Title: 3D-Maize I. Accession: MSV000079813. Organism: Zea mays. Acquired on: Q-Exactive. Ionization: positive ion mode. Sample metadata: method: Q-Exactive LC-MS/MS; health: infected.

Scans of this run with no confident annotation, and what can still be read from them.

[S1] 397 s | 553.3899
<5%: m/z 315.1776
5-20%: m/z 263.1979 [C15H28NaO2+]
>20%: m/z 553.3896 [precursor], 314.1837, 313.1805 [C15H30NaO3S+]
Call: Likely formula C30H58O5S ([M+Na]+, ion C30H58NaO5S+). Confidence 0.71.
Candidates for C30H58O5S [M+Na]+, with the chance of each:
  0.37 Didodecyl 3,3'-sulphinylbispropionate, CCCCCCCCCCCCOC(=O)CC[S+]([O-])CCC(=O)OCCCCCCCCCCCC
  0.63 other

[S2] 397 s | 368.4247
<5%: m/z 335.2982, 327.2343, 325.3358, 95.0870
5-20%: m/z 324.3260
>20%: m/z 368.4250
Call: Ion formula probably C25H54N+. A better scan would help confirm this.

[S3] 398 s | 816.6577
<5%: m/z 775.1753, 697.0128, 280.2668, 269.1826, 251.3090, 135.0817 [C9H11O+], 117.0925, 116.0826, 106.8458, 97.1023 [C7H13+], 93.0660, 89.0609, 79.0552
5-20%: m/z 636.6021, 447.3516, 203.1092, 173.1339, 161.1336 [C12H17+], 159.1190, 152.0803, 149.1340, 147.1183, 145.1025 [C11H13+], 135.1181 [C10H15+], 133.1026, 123.1180 [C9H15+], 121.1026, 119.0865 [C9H11+], 109.1028, 105.0710 [C8H9+]
>20%: m/z 191.1096, 151.0754 [C9H11O2+], 107.0861 [C8H11+], 95.0862 [C7H11+], 93.0713, 81.0705 [C6H9+]
Call: Ion formula probably C46H90NO10+. A better scan would help confirm this. Confidence 0.83.

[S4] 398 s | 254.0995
<5%: m/z 172.0763, 101.0611, 88.0488
5-20%: m/z 194.0789 [C8H13NNaO3+ (loss of C2H4O2)], 186.1122 [C9H16NO3+ (loss of CHNaO2)], 173.1006
>20%: m/z 172.0968 [C8H14NO3+ (loss of C2H3NaO2)], 87.0446 [C4H7O2+]
Call: [M+Na]+ of C10H17NO5; best candidate, uncertain: 2-[acetyl(2-acetyloxyethyl)amino]ethyl acetate, CC(=O)OCCN(CCOC(C)=O)C(C)=O. Class: Carboxylic acids and derivatives. Confidence 0.65.
Candidates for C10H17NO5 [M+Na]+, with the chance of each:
  0.65 2-[acetyl(2-acetyloxyethyl)amino]ethyl acetate, CC(=O)OCCN(CCOC(C)=O)C(C)=O
  0.35 other

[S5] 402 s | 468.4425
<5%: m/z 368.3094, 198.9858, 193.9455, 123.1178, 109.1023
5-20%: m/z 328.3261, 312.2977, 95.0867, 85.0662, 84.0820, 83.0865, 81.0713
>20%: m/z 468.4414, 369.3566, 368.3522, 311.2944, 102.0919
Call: By mass alone: 102.0919 C5H12NO+, 83.0865 C6H11+. No confident formula. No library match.

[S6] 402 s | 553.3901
<5%: m/z 315.1776, 263.1982 [C15H28NaO2+]
>20%: m/z 553.3895 [precursor], 314.1838, 313.1805 [C15H30NaO3S+]
Call: Likely formula C30H58O5S ([M+Na]+, ion C30H58NaO5S+). Confidence 0.71.
Candidates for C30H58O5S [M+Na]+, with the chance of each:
  0.37 Didodecyl 3,3'-sulphinylbispropionate, CCCCCCCCCCCCOC(=O)CC[S+]([O-])CCC(=O)OCCCCCCCCCCCC
  0.63 other

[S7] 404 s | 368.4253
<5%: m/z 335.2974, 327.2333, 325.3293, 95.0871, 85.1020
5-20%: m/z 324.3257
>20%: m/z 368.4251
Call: Ion formula probably C25H54N+. A better scan would help confirm this.

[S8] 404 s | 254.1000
<5%: m/z 101.0601 [C5H9O2+], 88.0478, 86.0606
5-20%: m/z 254.0995 [precursor], 194.0789 [C8H13NNaO3+ (loss of C2H4O2)], 186.1124 [C9H16NO3+ (loss of CHNaO2)], 173.1004
>20%: m/z 172.0968 [C8H14NO3+ (loss of C2H3NaO2)], 87.0446 [C4H7O2+]
Call: [M+Na]+ of C10H17NO5; best candidate, uncertain: 2-[acetyl(2-acetyloxyethyl)amino]ethyl acetate, CC(=O)OCCN(CCOC(C)=O)C(C)=O. Confidence 0.65.
Candidates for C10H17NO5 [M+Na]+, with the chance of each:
  0.65 2-[acetyl(2-acetyloxyethyl)amino]ethyl acetate, CC(=O)OCCN(CCOC(C)=O)C(C)=O
  0.35 other

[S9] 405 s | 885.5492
<5%: m/z 857.5699, 607.1642, 580.2754, 547.1548, 474.2141, 473.2068, 447.2245 [C22H31N4O6+], 97.1025
5-20%: m/z 885.5473 [precursor], 609.2693 [C35H37N4O6+], 606.2478 [C35H34N4O6+•], 579.2584 [C34H35N4O5+], 549.2421, 520.2416, 519.2383 [C32H31N4O3+], 475.2137
>20%: m/z 608.2578, 607.2546 [C35H35N4O6+], 548.2372, 547.2341 [C33H31N4O4+]
Call: Likely formula C55H72N4O6 ([M+H]+, ion C55H73N4O6+). Class: Tetrapyrroles and derivatives. Confidence 0.88.
Candidates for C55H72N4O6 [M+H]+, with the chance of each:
  0.30 C=CC1=C(C)C2=NC1=CC1=NC(=C(CC)C1=CO)C=c1[nH]c3c(c1C)C(=O)C(C(=O)OC)C=3C1=NC(=C2)C(C)C1CCC(=O)OCC=C(C)CCCC(C)CCCC(C)CCCC(C)C
  0.07 C=CC1=C(C)C2=NC1=CC1=NC(=CC3=NC4=C(C5=NC(=C2)C(C)C5CCC(=O)OCC=C(C)CCCC(C)CCCC(C)CCCC(C)C)C(O)(C(=O)OC)C(=O)C4=C3C)C(CC)=C1C
  0.04 C=CC1=C2C=C3N=C(C=c4[nH]c5c(c4C)C(=O)C(C(=O)OC)C=5C4=NC(=CC(=N2)C1=CO)C(C)C4CCC(=O)OCC=C(C)CCCC(C)CCCC(C)CCCC(C)C)C(CC)=C3C
  0.59 other

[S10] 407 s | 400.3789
<5%: m/z 83.0857
>20%: m/z 400.3782 [precursor], 312.2975, 311.2942 [C20H39O2+ (loss of C4H11NO)]
Call: [M]+ of C24H50NO3; a weak lead is 2-hydroxyethyl-dimethyl-(2-octadecanoyloxyethyl)azanium, CCCCCCCCCCCCCCCCCC(=O)OCC[N+](C)(C)CCO or something close to it. Confidence 0.59.
Candidates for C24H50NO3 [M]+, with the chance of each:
  0.59 2-hydroxyethyl-dimethyl-(2-octadecanoyloxyethyl)azanium, CCCCCCCCCCCCCCCCCC(=O)OCC[N+](C)(C)CCO
  0.41 other

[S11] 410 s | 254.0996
<5%: m/z 172.0763, 101.0602, 88.0488, 86.0605
5-20%: m/z 254.0994 [precursor], 194.0786 [C8H13NNaO3+ (loss of C2H4O2)], 186.1124 [C9H16NO3+ (loss of CHNaO2)], 173.1003
>20%: m/z 172.0968 [C8H14NO3+ (loss of C2H3NaO2)], 87.0446 [C4H7O2+]
Call: [M+Na]+ of C10H17NO5; best candidate, uncertain: 2-[acetyl(2-acetyloxyethyl)amino]ethyl acetate, CC(=O)OCCN(CCOC(C)=O)C(C)=O. Class: Carboxylic acids and derivatives. Confidence 0.65.
Candidates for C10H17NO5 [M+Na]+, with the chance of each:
  0.65 2-[acetyl(2-acetyloxyethyl)amino]ethyl acetate, CC(=O)OCCN(CCOC(C)=O)C(C)=O
  0.35 other

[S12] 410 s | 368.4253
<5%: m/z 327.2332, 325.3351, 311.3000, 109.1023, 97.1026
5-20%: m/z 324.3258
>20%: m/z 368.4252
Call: Ion formula probably C25H54N+. A better scan would help confirm this.

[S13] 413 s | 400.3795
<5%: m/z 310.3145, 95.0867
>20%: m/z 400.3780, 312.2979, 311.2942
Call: Ranked ion formulas (unconfirmed): C24H50NO3+ (score 0.67, explains 41%). If right, neutral C24H49NO3, [M+H]+. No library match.

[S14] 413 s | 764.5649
<5%: m/z 747.5913, 482.3165, 447.3512, 348.2924 [C22H38NO2+], 283.2679, 271.1734, 203.1091, 189.0921 [C12H13O2+], 177.0929, 173.1341, 165.0925, 161.1341, 159.1187, 152.0798, 149.1343, 147.1181 [C11H15+], 135.1179 [C10H15+], 133.1028, 123.1180 [C9H15+], 121.1027, 119.0865 [C9H11+], 109.1027, 107.0870, 105.0711 [C8H9+], 95.0861 [C7H11+], 93.0713, 89.0608, 81.0705 [C6H9+]
5-20%: m/z 151.0754 [C9H11O2+]
>20%: m/z 764.5645 [precursor]
Call: Likely the lipid HexCer 36:2;O3 (C42H79NO9, [M+Na]+). Another ion of the same compound would help confirm this. Confidence 0.90.

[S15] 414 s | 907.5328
<5%: m/z 630.2397, 597.2264, 555.2274, 526.2291, 524.2197
5-20%: m/z 629.2357 [C35H34N4NaO6+], 525.2256
>20%: m/z 554.2244, 553.2210 [C33H30N4NaO3+]
Call: Ion formula probably C55H72N4NaO6+. Confidence 0.51.
Candidates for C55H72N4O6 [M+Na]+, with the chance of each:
  0.13 Pheophytin-b, C=Cc1c(C)c2cc3nc(c4c5[nH]c(cc6nc(cc1[nH]2)C(C=O)=C6CC)c(C)c5C(=O)C4C(=O)OC)C(CCC(=O)OCC=C(C)CCCC(C)CCCC(C)CCCC(C)C)C3C
  0.87 other

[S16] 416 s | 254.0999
<5%: m/z 194.0785 [C8H13NNaO3+ (loss of C2H4O2)], 101.0602 [C5H9O2+], 88.0480, 86.0608
5-20%: m/z 254.0996 [precursor], 186.1125 [C9H16NO3+ (loss of CHNaO2)], 173.1004
>20%: m/z 172.0968 [C8H14NO3+ (loss of C2H3NaO2)], 87.0446 [C4H7O2+]
Call: [M+Na]+ of C10H17NO5; best candidate, uncertain: 2-[acetyl(2-acetyloxyethyl)amino]ethyl acetate, CC(=O)OCCN(CCOC(C)=O)C(C)=O. Class: Carboxylic acids and derivatives. Confidence 0.65.
Candidates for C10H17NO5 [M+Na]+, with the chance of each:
  0.65 2-[acetyl(2-acetyloxyethyl)amino]ethyl acetate, CC(=O)OCCN(CCOC(C)=O)C(C)=O
  0.35 other
